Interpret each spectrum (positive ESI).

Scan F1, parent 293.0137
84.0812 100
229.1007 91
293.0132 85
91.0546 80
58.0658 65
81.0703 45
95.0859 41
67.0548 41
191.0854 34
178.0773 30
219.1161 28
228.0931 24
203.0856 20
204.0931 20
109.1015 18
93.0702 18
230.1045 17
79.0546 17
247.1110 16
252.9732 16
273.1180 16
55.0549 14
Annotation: Composition C9H10N4NaO2S2+; not identified further. This ion alone may not settle the call. Retention time: 2.5 min.

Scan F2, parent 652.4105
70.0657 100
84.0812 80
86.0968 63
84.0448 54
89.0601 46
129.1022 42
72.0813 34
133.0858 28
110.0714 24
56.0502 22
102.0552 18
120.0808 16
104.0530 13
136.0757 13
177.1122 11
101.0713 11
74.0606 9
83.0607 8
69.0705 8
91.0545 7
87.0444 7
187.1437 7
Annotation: Tentative composition C28H62NO15+. This spectrum alone may not be enough to confirm it. (p = 0.70). Retention time: 2.3 min.
Peak formulas, by exact mass: 177.1122 = C8H17O4+ | 133.0858 = C6H13O3+ | 91.0545 = C7H7+ | 89.0601 = C4H9O2+ | 87.0444 = C4H7O2+ | 69.0705 = C5H9+

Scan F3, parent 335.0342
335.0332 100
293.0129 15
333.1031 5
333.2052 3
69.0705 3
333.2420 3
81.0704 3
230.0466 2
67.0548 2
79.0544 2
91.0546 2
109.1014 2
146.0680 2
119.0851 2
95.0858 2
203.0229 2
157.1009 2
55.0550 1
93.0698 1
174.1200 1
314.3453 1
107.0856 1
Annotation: [M+Na]+ of C12H13ClN4O2S; a weak lead is Sulfaclomide, Cc1nc(C)c(Cl)c(NS(=O)(=O)c2ccc(N)cc2)n1 or something close to it. This ion alone may not settle the call. (p = 0.69). Retention time: 2.5 min.
Peak formulas, by exact mass: 335.0332 = C12H13ClN4NaO2S+ (precursor) | 293.0129 = C11H11ClN2NaO2S+ loss of CH2N2 | 230.0466 = C10H10ClN3Na+ loss of C2H3NO2S | 119.0851 = C9H11+ | 109.1014 = C8H13+ | 107.0856 = C8H11+ | 95.0858 = C7H11+ | 93.0698 = C7H9+ | 91.0546 = C7H7+ | 81.0704 = C6H9+ | 79.0544 = C6H7+ | 69.0705 = C5H9+ | 67.0548 = C5H7+ | 55.0550 = C4H7+

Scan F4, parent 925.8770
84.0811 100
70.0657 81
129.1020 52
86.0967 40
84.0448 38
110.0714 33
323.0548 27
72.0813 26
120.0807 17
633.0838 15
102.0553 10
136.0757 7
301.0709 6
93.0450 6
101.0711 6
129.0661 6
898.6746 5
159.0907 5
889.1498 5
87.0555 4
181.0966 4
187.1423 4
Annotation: Low-mass fragments fit 136.0757 C8H10NO+, 129.0661 C5H9N2O2+, 120.0807 C8H10N+, 110.0714 C5H8N3+, 102.0553 C4H8NO2+, 101.0711 C4H9N2O+, 93.0450 C5H5N2+, 86.0967 C5H12N+, 84.0811 C5H10N+, 84.0448 C4H6NO+, 72.0813 C4H10N+, 70.0657 C4H8N+. Retention time: 2.3 min.

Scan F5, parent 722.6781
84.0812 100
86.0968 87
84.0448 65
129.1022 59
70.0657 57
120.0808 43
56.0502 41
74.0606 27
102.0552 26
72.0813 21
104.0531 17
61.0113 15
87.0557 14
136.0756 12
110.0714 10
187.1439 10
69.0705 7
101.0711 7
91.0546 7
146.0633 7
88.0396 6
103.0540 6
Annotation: Candidate ion formulas, none certain: C44H88N3O4+ (score 0.13, explains 80%). Low-mass fragments fit 136.0756 C8H10NO+, 129.1022 C6H13N2O+, 120.0808 C8H10N+, 110.0714 C5H8N3+, 103.0540 C8H7+, 102.0552 C4H8NO2+, 101.0711 C4H9N2O+, 91.0546 C7H7+, 88.0396 C3H6NO2+, 87.0557 C3H7N2O+, 86.0968 C5H12N+, 84.0812 C5H10N+, 84.0448 C4H6NO+, 74.0606 C3H8NO+, 72.0813 C4H10N+, 70.0657 C4H8N+, 69.0705 C5H9+. Retention time: 2.4 min.

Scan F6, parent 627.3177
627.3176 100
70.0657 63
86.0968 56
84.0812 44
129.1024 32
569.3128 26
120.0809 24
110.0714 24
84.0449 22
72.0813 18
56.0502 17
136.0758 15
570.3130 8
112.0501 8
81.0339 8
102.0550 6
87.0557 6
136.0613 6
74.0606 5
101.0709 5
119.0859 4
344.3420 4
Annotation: Candidate ion formulas, none certain: C36H43N4O6+ (score 0.10, explains 85%). Low-mass fragments fit 136.0758 C8H10NO+, 129.1024 C6H13N2O+, 120.0809 C8H10N+, 119.0859 C9H11+, 110.0714 C5H8N3+, 102.0550 C4H8NO2+, 101.0709 C4H9N2O+, 87.0557 C3H7N2O+, 86.0968 C5H12N+, 84.0812 C5H10N+, 84.0449 C4H6NO+, 81.0339 C5H5O+, 74.0606 C3H8NO+, 72.0813 C4H10N+, 70.0657 C4H8N+. Retention time: 2.3 min.

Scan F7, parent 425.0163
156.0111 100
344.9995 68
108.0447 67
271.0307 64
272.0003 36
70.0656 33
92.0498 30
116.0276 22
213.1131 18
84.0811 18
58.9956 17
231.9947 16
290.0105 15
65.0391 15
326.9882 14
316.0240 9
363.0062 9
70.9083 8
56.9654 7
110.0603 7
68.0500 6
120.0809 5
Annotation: Low-mass fragments fit 120.0809 C8H10N+, 110.0603 C6H8NO+, 108.0447 C6H6NO+, 92.0498 C6H6N+, 84.0811 C5H10N+, 70.0656 C4H8N+, 68.0500 C4H6N+, 65.0391 C5H5+. Retention time: 2.3 min.

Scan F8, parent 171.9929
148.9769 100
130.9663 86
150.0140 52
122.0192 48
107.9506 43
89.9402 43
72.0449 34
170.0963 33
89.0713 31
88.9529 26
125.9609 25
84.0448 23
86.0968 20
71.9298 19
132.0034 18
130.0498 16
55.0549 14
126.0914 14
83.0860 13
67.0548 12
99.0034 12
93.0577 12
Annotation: Reads as inorganic or metal-containing ion. (p = 0.80). Retention time: 2.3 min.

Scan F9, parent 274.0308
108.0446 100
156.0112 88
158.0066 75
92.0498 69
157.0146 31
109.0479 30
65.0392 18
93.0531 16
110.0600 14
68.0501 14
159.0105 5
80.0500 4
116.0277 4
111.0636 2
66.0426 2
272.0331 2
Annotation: Low-mass fragments fit 108.0446 C6H6NO+, 92.0498 C6H6N+, 68.0501 C4H6N+, 65.0392 C5H5+. Retention time: 2.3 min.

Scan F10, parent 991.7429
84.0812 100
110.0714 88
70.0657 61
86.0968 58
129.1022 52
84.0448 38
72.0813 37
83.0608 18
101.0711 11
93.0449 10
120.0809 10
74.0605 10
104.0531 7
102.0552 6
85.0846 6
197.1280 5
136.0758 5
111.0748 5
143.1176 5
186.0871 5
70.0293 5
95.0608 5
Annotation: Low-mass fragments fit 129.1022 C6H13N2O+, 120.0809 C8H10N+, 110.0714 C5H8N3+, 102.0552 C4H8NO2+, 101.0711 C4H9N2O+, 93.0449 C5H5N2+, 86.0968 C5H12N+, 84.0812 C5H10N+, 84.0448 C4H6NO+, 83.0608 C4H7N2+, 74.0605 C3H8NO+, 72.0813 C4H10N+, 70.0657 C4H8N+. Retention time: 2.3 min.

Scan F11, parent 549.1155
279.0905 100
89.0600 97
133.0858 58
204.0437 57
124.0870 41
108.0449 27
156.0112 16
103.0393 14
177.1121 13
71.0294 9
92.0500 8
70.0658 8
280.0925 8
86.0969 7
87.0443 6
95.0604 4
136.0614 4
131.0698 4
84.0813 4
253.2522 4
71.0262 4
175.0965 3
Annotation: Low-mass fragments fit 133.0858 C6H13O3+, 124.0870 C6H10N3+, 108.0449 C6H6NO+, 103.0393 C4H7O3+, 92.0500 C6H6N+, 89.0600 C4H9O2+, 87.0443 C4H7O2+, 86.0969 C5H12N+, 70.0658 C4H8N+. Retention time: 2.3 min.

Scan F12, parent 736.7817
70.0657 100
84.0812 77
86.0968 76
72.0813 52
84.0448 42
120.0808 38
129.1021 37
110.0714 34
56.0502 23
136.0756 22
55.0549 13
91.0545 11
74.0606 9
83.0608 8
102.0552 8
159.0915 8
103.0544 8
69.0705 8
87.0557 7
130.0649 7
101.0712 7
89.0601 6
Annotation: Low-mass fragments fit 159.0915 C10H11N2+, 136.0756 C8H10NO+, 130.0649 C9H8N+, 129.1021 C6H13N2O+, 120.0808 C8H10N+, 110.0714 C5H8N3+, 103.0544 C8H7+, 102.0552 C4H8NO2+, 101.0712 C4H9N2O+, 91.0545 C7H7+, 89.0601 C4H9O2+, 87.0557 C3H7N2O+, 86.0968 C5H12N+, 84.0812 C5H10N+, 84.0448 C4H6NO+, 83.0608 C4H7N2+, 74.0606 C3H8NO+, 72.0813 C4H10N+, 70.0657 C4H8N+, 69.0705 C5H9+. Retention time: 2.5 min.

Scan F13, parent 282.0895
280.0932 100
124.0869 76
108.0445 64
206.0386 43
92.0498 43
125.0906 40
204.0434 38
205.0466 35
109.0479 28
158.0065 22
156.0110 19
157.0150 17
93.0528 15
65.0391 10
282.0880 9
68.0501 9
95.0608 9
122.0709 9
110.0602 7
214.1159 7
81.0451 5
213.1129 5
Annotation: Mass differences fit C6H6 to 204.0434. Low-mass fragments fit 124.0869 C6H10N3+, 110.0602 C6H8NO+, 108.0445 C6H6NO+, 95.0608 C5H7N2+, 92.0498 C6H6N+, 81.0451 C4H5N2+, 68.0501 C4H6N+, 65.0391 C5H5+. Retention time: 2.3 min.

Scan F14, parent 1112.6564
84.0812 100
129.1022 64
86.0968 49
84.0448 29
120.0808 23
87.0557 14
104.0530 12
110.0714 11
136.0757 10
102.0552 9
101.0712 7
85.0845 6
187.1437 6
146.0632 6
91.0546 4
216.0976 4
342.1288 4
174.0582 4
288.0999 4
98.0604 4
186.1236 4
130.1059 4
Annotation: Low-mass fragments fit 136.0757 C8H10NO+, 129.1022 C6H13N2O+, 120.0808 C8H10N+, 110.0714 C5H8N3+, 102.0552 C4H8NO2+, 101.0712 C4H9N2O+, 87.0557 C3H7N2O+, 86.0968 C5H12N+, 84.0812 C5H10N+, 84.0448 C4H6NO+. Retention time: 2.4 min.

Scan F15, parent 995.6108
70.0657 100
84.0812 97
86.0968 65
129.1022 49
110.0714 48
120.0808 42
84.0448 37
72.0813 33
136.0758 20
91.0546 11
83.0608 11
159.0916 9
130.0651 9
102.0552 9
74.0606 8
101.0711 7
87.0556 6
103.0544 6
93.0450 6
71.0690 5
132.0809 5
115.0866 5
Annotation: Low-mass fragments fit 159.0916 C10H11N2+, 136.0758 C8H10NO+, 132.0809 C9H10N+, 130.0651 C9H8N+, 129.1022 C6H13N2O+, 120.0808 C8H10N+, 110.0714 C5H8N3+, 103.0544 C8H7+, 102.0552 C4H8NO2+, 101.0711 C4H9N2O+, 93.0450 C5H5N2+, 91.0546 C7H7+, 87.0556 C3H7N2O+, 86.0968 C5H12N+, 84.0812 C5H10N+, 84.0448 C4H6NO+, 83.0608 C4H7N2+, 74.0606 C3H8NO+, 72.0813 C4H10N+, 70.0657 C4H8N+. Retention time: 2.5 min.

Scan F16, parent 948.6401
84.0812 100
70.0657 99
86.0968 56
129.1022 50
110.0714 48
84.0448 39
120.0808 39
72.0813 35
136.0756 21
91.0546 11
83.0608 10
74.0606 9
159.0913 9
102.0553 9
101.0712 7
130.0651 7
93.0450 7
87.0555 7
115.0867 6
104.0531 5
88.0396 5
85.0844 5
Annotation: Low-mass fragments fit 136.0756 C8H10NO+, 130.0651 C9H8N+, 129.1022 C6H13N2O+, 120.0808 C8H10N+, 115.0867 C5H11N2O+, 110.0714 C5H8N3+, 102.0553 C4H8NO2+, 101.0712 C4H9N2O+, 93.0450 C5H5N2+, 91.0546 C7H7+, 88.0396 C3H6NO2+, 87.0555 C3H7N2O+, 86.0968 C5H12N+, 84.0812 C5H10N+, 84.0448 C4H6NO+, 83.0608 C4H7N2+, 74.0606 C3H8NO+, 72.0813 C4H10N+, 70.0657 C4H8N+. Retention time: 2.5 min.

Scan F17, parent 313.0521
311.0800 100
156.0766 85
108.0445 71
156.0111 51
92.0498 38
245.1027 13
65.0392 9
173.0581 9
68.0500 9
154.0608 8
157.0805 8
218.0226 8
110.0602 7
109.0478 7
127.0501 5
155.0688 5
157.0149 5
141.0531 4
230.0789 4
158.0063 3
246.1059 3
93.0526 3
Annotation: Tentative composition C12H14ClN4O2S+. (p = 0.74). Retention time: 2.5 min.
Peak formulas, by exact mass: 156.0766 = C6H10N3O2+ loss of C6H4ClNS | 156.0111 = C6H6NO2S+ loss of C6H8ClN3 | 154.0608 = C6H8N3O2+ loss of C6H6ClNS | 127.0501 = C5H7N2O2+ loss of C7H7ClN2S | 110.0602 = C6H8NO+ | 108.0445 = C6H6NO+ | 92.0498 = C6H6N+ | 68.0500 = C4H6N+ | 65.0392 = C5H5+

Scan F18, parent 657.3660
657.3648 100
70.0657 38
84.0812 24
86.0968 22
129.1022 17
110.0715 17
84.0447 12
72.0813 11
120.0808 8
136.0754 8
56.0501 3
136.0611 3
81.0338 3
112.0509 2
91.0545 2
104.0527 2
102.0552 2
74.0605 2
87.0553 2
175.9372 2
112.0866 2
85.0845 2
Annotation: Low-mass fragments fit 129.1022 C6H13N2O+, 120.0808 C8H10N+, 112.0509 C4H6N3O+, 110.0715 C5H8N3+, 102.0552 C4H8NO2+, 91.0545 C7H7+, 86.0968 C5H12N+, 84.0812 C5H10N+, 84.0447 C4H6NO+, 81.0338 C5H5O+, 72.0813 C4H10N+, 70.0657 C4H8N+. Retention time: 2.3 min.

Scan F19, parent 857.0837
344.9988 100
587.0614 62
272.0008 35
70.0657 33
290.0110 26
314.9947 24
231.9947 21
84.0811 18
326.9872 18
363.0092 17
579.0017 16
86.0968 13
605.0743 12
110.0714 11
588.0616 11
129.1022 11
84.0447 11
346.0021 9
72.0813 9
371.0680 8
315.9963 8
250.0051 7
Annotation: Low-mass fragments fit 129.1022 C6H13N2O+, 110.0714 C5H8N3+, 86.0968 C5H12N+, 84.0811 C5H10N+, 84.0447 C4H6NO+, 72.0813 C4H10N+, 70.0657 C4H8N+. Retention time: 2.3 min.

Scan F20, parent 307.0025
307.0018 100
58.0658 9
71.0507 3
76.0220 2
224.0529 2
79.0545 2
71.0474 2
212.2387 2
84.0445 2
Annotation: Composition C10H9ClN4NaO2S+; not identified further. This ion alone may not settle the call. Retention time: 2.4 min.

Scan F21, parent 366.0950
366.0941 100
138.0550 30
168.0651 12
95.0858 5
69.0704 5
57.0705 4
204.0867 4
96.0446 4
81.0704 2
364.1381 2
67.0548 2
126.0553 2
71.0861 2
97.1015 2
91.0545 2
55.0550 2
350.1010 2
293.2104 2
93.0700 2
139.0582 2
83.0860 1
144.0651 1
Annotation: Low-mass fragments fit 138.0550 C7H8NO2+, 126.0553 C6H8NO2+, 97.1015 C7H13+, 96.0446 C5H6NO+, 95.0858 C7H11+, 93.0700 C7H9+, 91.0545 C7H7+, 81.0704 C6H9+, 71.0861 C5H11+, 69.0704 C5H9+, 67.0548 C5H7+. Retention time: 2.5 min.

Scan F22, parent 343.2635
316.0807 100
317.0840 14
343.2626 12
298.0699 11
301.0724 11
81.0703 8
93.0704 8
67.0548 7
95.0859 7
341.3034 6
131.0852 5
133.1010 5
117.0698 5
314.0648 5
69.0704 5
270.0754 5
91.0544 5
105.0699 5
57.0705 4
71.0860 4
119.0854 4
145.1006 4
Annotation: Composition C23H35O2+; not identified further. A better scan would help confirm this. Some main peaks are unassigned, so the spectrum may be mixed. Retention time: 2.5 min.

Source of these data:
Acquired on: Q Exactive Plus
Preparation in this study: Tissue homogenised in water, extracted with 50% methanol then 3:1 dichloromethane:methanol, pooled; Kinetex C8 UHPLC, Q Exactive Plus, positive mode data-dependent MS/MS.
Run type: pooled QC
Method: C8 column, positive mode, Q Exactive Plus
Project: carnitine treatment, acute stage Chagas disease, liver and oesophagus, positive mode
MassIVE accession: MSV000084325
